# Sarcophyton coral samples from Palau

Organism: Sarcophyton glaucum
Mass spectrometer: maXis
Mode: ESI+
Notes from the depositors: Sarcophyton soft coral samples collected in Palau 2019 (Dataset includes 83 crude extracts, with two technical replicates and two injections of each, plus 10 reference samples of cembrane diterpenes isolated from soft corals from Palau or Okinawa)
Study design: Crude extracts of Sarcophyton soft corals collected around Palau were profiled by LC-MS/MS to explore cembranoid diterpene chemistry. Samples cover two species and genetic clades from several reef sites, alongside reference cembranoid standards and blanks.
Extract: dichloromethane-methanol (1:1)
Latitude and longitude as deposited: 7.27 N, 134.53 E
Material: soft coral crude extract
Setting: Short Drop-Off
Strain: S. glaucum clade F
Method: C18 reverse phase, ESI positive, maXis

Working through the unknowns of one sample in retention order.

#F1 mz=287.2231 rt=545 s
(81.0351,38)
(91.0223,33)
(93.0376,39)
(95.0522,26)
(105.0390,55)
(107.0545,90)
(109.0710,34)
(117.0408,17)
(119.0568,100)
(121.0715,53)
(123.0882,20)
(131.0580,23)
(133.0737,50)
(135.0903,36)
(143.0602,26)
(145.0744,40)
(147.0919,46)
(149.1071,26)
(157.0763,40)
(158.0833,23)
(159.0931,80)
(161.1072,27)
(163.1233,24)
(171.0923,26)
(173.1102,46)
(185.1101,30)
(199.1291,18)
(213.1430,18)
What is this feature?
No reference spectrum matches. No formula scored well. Small ions: 163.1233 C10H15N2+, 161.1072 C10H13N2+, 157.0763 C10H9N2+, 149.1071 C9H13N2+, 143.0602 C9H7N2+.

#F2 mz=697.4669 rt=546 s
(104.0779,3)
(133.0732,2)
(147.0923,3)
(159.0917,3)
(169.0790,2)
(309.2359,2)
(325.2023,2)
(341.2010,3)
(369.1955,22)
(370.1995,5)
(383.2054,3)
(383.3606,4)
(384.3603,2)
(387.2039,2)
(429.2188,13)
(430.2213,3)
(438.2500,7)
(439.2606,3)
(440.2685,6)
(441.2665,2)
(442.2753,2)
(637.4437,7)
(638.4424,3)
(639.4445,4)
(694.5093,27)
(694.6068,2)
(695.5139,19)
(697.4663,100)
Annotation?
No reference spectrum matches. No formula scored well. Losses from the precursor: C2H4O2 to 637.4437.

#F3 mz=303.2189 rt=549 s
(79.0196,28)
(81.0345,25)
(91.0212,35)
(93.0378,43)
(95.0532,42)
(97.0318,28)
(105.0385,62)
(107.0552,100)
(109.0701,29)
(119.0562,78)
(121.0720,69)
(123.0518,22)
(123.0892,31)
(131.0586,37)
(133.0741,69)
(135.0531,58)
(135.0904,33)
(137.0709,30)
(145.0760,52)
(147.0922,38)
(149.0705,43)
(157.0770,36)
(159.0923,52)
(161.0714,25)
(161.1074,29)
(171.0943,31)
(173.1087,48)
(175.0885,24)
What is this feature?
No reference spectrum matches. No formula scored well. Small ions: 161.1074 C10H13N2+, 145.0760 C9H9N2+, 137.0709 C7H9N2O+.
